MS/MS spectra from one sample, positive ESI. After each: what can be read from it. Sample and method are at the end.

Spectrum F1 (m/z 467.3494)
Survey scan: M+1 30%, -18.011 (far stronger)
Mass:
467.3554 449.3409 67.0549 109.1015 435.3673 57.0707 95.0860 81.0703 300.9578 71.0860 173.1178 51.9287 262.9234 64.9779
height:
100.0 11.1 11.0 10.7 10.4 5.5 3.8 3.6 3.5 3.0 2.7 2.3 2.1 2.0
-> Neutral losses: H2O to 449.3409. Candidate ion formulas, none certain: C24H52O6P+ 0.72; C29H48NaO3+ 0.14. The first would be C24H51O6P as [M+H]+. Assuming C24H52O6P+: assigned ions: 449.3409 C24H50O5P+, 173.1178 C9H17O3+, 109.1015 C8H13+, 95.0860 C7H11+, 81.0703 C6H9+, 71.0860 C5H11+, 67.0549 C5H7+, 57.0707 C4H9+. Observed at 10.5 min. CE 40.

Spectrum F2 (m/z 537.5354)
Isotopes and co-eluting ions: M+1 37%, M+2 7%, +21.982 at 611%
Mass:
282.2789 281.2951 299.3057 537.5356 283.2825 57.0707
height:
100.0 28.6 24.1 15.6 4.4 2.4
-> Tentatively N-[2-(hexadecanoylamino)ethyl]hexadecanamide, CCCCCCCCCCCCCCCC(=O)NCCNC(=O)CCCCCCCCCCCCCCC or a related isomer (C34H68N2O2, [M+H]+). Class: Fatty Acyls. Confidence 0.68. Observed at 10.1 min. CE 40.
Candidates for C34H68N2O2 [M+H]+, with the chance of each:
0.68 N-[2-(hexadecanoylamino)ethyl]hexadecanamide, CCCCCCCCCCCCCCCC(=O)NCCNC(=O)CCCCCCCCCCCCCCC
0.32 something else
Peak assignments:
m/z 281.2951 C18H37N2+
m/z 282.2789 C18H36NO+
m/z 299.3057 C18H39N2O+
m/z 537.5356 C34H69N2O2+ precursor

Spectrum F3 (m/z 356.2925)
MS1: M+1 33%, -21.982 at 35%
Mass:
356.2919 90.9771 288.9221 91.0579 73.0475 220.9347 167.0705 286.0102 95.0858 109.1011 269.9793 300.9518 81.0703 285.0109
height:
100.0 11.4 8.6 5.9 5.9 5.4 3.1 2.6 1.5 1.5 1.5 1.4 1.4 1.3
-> The ion is C22H39NNaO+. Another ion of the same compound would help confirm this. Observed at 10.4 min. CE 40.

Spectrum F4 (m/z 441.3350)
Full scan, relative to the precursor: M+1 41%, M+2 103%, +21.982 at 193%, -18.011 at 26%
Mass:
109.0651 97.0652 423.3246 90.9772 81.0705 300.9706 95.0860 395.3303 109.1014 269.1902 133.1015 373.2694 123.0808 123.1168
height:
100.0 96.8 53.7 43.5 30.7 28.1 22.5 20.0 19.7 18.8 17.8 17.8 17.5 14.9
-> Neutral losses: H2O to 423.3246, CH2O2 to 395.3303. Fragments with one fitting formula: 133.1015 C10H13+, 123.1168 C9H15+, 123.0808 C8H11O+, 109.1014 C8H13+, 109.0651 C7H9O+, 97.0652 C6H9O+, 95.0860 C7H11+, 81.0705 C6H9+. Observed at 10.2 min. CE 40.

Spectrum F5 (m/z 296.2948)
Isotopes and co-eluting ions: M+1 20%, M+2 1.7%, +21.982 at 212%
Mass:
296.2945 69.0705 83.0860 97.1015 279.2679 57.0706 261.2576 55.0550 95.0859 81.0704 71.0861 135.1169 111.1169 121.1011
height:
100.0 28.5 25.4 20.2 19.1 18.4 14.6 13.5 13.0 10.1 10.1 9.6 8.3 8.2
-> Tentatively the lipid FA 19:1 amide (C19H37NO, [M+H]+). Confidence 0.59. Observed at 10.4 min. CE 40.
Peak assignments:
m/z 55.0550 C4H7+
m/z 57.0706 C4H9+
m/z 69.0705 C5H9+
m/z 71.0861 C5H11+
m/z 81.0704 C6H9+
m/z 83.0860 C6H11+
m/z 95.0859 C7H11+
m/z 97.1015 C7H13+ (loss of C12H25NO)
m/z 111.1169 C8H15+ (loss of C11H23NO)
m/z 121.1011 C9H13+ (loss of C10H25NO)
m/z 135.1169 C10H15+ (loss of C9H23NO)
m/z 261.2576 C19H33+ (loss of H2O + NH3)
m/z 279.2679 C19H35O+ (loss of NH3)
m/z 296.2945 C19H38NO+ precursor

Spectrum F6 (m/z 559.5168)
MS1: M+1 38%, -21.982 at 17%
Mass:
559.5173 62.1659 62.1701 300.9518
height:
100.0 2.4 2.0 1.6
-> The ion is C34H68N2NaO2+. Another ion of the same compound would help confirm this. Observed at 10.1 min. CE 40.

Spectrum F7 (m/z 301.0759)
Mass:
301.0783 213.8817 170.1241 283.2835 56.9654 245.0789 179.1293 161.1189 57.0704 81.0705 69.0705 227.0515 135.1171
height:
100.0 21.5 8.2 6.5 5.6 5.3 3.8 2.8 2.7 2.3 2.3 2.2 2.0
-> Fragments with one fitting formula: 135.1171 C10H15+, 81.0705 C6H9+, 69.0705 C5H9+, 57.0704 C4H9+. The spectrum may be mixed. Observed at 10.1 min. CE 40.

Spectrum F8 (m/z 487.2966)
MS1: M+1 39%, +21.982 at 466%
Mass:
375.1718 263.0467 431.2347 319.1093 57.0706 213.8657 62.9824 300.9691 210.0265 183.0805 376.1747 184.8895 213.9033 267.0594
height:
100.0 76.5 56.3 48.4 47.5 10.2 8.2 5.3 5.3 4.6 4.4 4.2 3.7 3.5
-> [M+H]+ of C29H43O4P; best candidate, uncertain: CC(C)(C)c1cc2c(c(C(C)(C)C)c1)OP(=O)(O)Oc1c(cc(C(C)(C)C)cc1C(C)(C)C)C2. Class: Organic phosphoric acids and derivatives. Confidence 0.51. Observed at 10.1 min. CE 40.
Candidates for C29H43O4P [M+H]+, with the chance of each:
0.51 CC(C)(C)c1cc2c(c(C(C)(C)C)c1)OP(=O)(O)Oc1c(cc(C(C)(C)C)cc1C(C)(C)C)C2
0.04 CC(C)(C)c1ccc2c(C(C)(C)C)c1Cc1c(C(C)(C)C)ccc(c1C(C)(C)C)OP(=O)(O)O2
0.04 COP1(=O)Oc2c(cc(C(C)(C)C)cc2C(C)(C)C)-c2cc(C(C)(C)C)cc(C(C)(C)C)c2O1
0.04 CC(C)(C)c1cc2c(c(C(C)(C)C)c1)Cc1c(cc(C(C)(C)C)cc1C(C)(C)C)OP(=O)(O)O2
0.37 something else
Peak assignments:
m/z 57.0706 C4H9+
m/z 183.0805 C13H11O+
m/z 263.0467 C13H12O4P+
m/z 319.1093 C17H20O4P+ (loss of C12H24)
m/z 375.1718 C21H28O4P+ (loss of C8H16)
m/z 431.2347 C25H36O4P+ (loss of C4H8)

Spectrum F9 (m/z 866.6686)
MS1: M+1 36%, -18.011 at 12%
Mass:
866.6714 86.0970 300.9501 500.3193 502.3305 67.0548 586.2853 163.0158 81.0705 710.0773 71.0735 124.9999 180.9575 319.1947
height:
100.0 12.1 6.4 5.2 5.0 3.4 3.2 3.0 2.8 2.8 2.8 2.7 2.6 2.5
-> Fragments with one fitting formula: 86.0970 C5H12N+, 81.0705 C6H9+, 67.0548 C5H7+. Observed at 10.2 min. CE 40.

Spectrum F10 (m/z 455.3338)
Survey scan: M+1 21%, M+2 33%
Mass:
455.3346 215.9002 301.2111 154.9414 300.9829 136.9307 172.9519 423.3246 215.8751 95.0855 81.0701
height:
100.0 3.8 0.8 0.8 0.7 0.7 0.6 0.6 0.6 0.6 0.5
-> Fragments with one fitting formula: 95.0855 C7H11+, 81.0701 C6H9+. Observed at 10.5 min. CE 40.

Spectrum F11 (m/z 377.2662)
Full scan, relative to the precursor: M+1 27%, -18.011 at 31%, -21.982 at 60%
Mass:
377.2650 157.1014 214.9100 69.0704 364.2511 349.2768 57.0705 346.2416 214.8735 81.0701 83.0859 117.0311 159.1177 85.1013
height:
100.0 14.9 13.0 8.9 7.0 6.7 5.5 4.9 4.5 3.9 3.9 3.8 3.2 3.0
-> Fragments with one fitting formula: 159.1177 C12H15+, 157.1014 C12H13+, 85.1013 C6H13+, 83.0859 C6H11+, 81.0701 C6H9+, 69.0704 C5H9+, 57.0705 C4H9+. Observed at 10.2 min. CE 40.

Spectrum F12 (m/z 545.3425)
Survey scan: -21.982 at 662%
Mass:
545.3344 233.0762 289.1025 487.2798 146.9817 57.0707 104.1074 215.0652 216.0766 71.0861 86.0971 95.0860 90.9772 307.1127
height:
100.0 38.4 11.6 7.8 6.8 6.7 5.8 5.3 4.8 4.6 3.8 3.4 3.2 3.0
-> Fragments with one fitting formula: 104.1074 C5H14NO+, 95.0860 C7H11+, 86.0971 C5H12N+, 71.0861 C5H11+, 57.0707 C4H9+. Observed at 10.3 min. CE 40.

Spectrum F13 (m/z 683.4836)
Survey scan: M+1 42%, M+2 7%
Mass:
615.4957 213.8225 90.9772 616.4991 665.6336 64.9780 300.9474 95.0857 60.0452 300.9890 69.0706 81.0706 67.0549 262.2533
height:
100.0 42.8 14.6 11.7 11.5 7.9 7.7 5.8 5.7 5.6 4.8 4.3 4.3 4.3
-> Fragments with one fitting formula: 95.0857 C7H11+, 60.0452 C2H6NO+. Observed at 10.4 min. CE 40.

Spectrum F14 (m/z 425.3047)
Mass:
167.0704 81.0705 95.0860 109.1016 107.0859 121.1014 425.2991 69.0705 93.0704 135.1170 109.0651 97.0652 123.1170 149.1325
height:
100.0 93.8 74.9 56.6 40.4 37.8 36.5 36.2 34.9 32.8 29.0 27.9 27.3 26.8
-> C28H41O3+; most likely C28H40O3 as [M+H]+. No structure assigned. Confidence 0.90. The spectrum may be mixed. Observed at 10.4 min. CE 40.
Candidates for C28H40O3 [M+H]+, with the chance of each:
0.45 COC1=CC(=O)C(C)=C(CC=C(C)CCC=C(C)CCC=C(C)CCC=C(C)C)C1=O
0.03 COC1=CC(=O)C(CC=C(C)CCC=C(C)CCC=C(C)CCC=C(C)C)=C(C)C1=O (in silico)
0.52 something else
Peak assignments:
m/z 69.0705 C5H9+
m/z 81.0705 C6H9+
m/z 93.0704 C7H9+
m/z 95.0860 C7H11+
m/z 97.0652 C6H9O+
m/z 107.0859 C8H11+
m/z 109.0651 C7H9O+
m/z 109.1016 C8H13+
m/z 121.1014 C9H13+
m/z 123.1170 C9H15+
m/z 135.1170 C10H15+
m/z 149.1325 C11H17+
m/z 167.0704 C9H11O3+

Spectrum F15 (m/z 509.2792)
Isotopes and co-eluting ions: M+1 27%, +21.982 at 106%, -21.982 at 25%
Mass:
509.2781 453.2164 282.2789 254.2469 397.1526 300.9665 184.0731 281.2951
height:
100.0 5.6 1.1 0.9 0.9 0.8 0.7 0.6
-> C29H43NaO4P+; most likely C29H43O4P as [M+Na]+. No structure assigned. Another ion of the same compound would help confirm this. Confidence 0.88. Observed at 10.0 min. CE 40.
Peak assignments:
m/z 453.2164 C25H35NaO4P+ (loss of C4H8)
m/z 509.2781 C29H43NaO4P+ precursor

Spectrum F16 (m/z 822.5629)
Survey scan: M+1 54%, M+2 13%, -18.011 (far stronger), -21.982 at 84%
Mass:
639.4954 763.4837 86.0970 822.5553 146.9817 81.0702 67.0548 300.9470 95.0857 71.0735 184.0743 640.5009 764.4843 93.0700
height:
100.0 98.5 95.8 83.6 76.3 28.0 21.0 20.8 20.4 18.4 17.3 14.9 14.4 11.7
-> Fragments with one fitting formula: 95.0857 C7H11+, 93.0700 C7H9+, 86.0970 C5H12N+, 81.0702 C6H9+, 67.0548 C5H7+. Observed at 10.1 min. CE 40.

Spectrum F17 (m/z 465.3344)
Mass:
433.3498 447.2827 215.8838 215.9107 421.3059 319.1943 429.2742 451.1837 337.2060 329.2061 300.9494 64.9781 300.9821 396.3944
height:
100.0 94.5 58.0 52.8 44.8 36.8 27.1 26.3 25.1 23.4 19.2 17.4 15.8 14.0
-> Ion formula probably C24H50O6P+. Another ion of the same compound would help confirm this. The spectrum may be mixed. Observed at 10.1 min. CE 40.

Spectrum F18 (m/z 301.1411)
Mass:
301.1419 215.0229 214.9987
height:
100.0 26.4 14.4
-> The ion is C16H22NaO4+. This scan alone may not settle the call. The spectrum may be mixed. Observed at 10.4 min. CE 40.

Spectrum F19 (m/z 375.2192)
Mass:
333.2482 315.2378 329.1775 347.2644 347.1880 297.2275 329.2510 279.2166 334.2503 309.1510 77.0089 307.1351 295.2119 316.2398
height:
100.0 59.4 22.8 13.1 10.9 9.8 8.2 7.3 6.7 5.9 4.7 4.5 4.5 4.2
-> No confident match or formula. The spectrum may be mixed. Observed at 10.4 min. CE 40.

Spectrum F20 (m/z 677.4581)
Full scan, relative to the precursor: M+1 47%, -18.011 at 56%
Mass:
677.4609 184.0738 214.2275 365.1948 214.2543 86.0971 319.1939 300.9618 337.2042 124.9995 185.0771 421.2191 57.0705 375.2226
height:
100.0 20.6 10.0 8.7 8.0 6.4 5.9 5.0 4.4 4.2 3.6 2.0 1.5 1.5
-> Fragments with one fitting formula: 86.0971 C5H12N+, 57.0705 C4H9+. Observed at 10.2 min. CE 40.

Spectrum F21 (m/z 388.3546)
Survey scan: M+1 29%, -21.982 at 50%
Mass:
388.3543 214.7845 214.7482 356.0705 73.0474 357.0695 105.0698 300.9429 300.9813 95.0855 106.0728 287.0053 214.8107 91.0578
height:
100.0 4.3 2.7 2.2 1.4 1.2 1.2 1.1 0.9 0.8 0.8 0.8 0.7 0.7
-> Fragments with one fitting formula: 105.0698 C8H9+, 95.0855 C7H11+. Observed at 10.0 min. CE 40.

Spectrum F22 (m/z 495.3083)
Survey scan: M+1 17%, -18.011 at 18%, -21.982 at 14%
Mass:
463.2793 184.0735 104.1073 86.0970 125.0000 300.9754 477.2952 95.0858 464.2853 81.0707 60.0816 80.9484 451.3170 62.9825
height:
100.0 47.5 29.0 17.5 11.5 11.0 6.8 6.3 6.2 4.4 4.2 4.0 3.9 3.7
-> Fragments with one fitting formula: 104.1073 C5H14NO+, 95.0858 C7H11+, 86.0970 C5H12N+. Observed at 10.4 min. CE 40.

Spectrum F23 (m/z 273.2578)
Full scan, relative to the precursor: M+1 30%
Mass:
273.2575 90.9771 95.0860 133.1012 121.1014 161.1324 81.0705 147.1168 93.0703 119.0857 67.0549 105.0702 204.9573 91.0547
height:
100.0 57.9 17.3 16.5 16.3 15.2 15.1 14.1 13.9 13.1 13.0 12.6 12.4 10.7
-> The ion is C20H33+. Confidence 1.00. Observed at 10.2 min. CE 40.
Peak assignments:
m/z 67.0549 C5H7+
m/z 81.0705 C6H9+ (loss of C14H24)
m/z 91.0547 C7H7+ (loss of C13H26)
m/z 93.0703 C7H9+ (loss of C13H24)
m/z 95.0860 C7H11+ (loss of C13H22)
m/z 105.0702 C8H9+ (loss of C12H24)
m/z 119.0857 C9H11+ (loss of C11H22)
m/z 121.1014 C9H13+ (loss of C11H20)
m/z 133.1012 C10H13+ (loss of C10H20)
m/z 147.1168 C11H15+ (loss of C9H18)
m/z 161.1324 C12H17+ (loss of C8H16)
m/z 273.2575 C20H33+ precursor

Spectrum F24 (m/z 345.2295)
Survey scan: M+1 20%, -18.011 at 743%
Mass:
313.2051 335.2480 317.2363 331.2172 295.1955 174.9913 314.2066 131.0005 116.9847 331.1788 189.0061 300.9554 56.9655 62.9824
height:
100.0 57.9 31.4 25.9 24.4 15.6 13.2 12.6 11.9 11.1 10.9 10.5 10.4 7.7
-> Neutral losses: CO to 317.2363, CH4O to 313.2051. Observed at 10.4 min. CE 40.

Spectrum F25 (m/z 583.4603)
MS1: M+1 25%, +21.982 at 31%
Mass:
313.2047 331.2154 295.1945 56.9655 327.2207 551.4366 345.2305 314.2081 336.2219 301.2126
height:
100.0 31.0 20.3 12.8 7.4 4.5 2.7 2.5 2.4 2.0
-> Candidate ion formulas, none certain: C33H64N2O4P+ 0.23. Observed at 10.4 min. CE 40.

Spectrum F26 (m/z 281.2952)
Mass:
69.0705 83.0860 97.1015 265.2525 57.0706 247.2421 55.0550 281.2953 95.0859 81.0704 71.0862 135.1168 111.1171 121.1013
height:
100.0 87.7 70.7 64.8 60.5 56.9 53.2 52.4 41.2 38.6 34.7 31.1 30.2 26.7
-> Fragments with one fitting formula: 111.1171 C8H15+, 97.1015 C7H13+, 95.0859 C7H11+, 83.0860 C6H11+, 81.0704 C6H9+, 71.0862 C5H11+, 69.0705 C5H9+, 57.0706 C4H9+, 55.0550 C4H7+. The spectrum may be mixed. Observed at 10.2 min. CE 40.

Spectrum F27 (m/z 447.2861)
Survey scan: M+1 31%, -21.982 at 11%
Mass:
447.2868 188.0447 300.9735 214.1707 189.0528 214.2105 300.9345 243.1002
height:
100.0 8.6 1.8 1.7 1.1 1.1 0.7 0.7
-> C28H40NaO3+; most likely C28H40O3 as [M+Na]+. No structure assigned. Class: Prenol lipids. Confidence 0.79. Observed at 10.5 min. CE 40.
Candidates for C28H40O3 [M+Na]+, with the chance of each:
0.26 COC1=CC(=O)C(C)=C(CC=C(C)CCC=C(C)CCC=C(C)CCC=C(C)C)C1=O
0.74 something else
Peak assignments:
m/z 188.0447 C9H9NaO3+•
m/z 189.0528 C9H10NaO3+
m/z 243.1002 C13H16NaO3+
m/z 447.2868 C28H40NaO3+ precursor

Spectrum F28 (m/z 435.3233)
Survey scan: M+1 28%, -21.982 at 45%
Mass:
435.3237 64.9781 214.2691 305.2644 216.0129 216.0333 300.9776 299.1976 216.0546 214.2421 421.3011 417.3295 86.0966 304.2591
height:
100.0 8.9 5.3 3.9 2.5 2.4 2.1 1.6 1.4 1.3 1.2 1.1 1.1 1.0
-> Fragments with one fitting formula: 86.0966 C5H12N+. Observed at 10.1 min. CE 40.

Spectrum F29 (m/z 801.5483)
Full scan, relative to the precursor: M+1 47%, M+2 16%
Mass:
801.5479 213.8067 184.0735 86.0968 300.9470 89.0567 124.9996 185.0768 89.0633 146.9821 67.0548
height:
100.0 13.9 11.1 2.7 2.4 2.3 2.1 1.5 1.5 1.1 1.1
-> Fragments with one fitting formula: 86.0968 C5H12N+, 67.0548 C5H7+. Observed at 10.3 min. CE 40.

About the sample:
Organism: Triticum aestivum
MS platform: Thermo Q Exactive HF-X Orbitrap
Run details: method: positive polarity, C18; material: grain; strain: Zhengmai 7698; extract: 80% methanol; sample source: wheat grains; chromatography: Reversed phase; Thermo Hypersil GOLD C18 (100 x 2.1mm, 1.9um)
Data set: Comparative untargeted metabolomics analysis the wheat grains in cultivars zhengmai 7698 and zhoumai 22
